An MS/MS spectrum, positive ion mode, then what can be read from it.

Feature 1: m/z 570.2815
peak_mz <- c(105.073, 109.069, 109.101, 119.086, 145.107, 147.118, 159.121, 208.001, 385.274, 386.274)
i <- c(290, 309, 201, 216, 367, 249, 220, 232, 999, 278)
assignment <- c(NA, NA, "C8H13+", "C9H11+", NA, NA, NA, "C5H7NO6P+", "C25H37O3+", NA)
Tentative composition C28H45NO9P+. This scan alone may not settle the call. Confidence 0.61. Retention time: 382 s.

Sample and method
Sample origin: Homo sapiens
Instrument: maXis
Sample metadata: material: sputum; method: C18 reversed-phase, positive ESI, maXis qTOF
Title: Cross Sectional CF Sputum Samples
Tags: cystic fibrosis, sputum
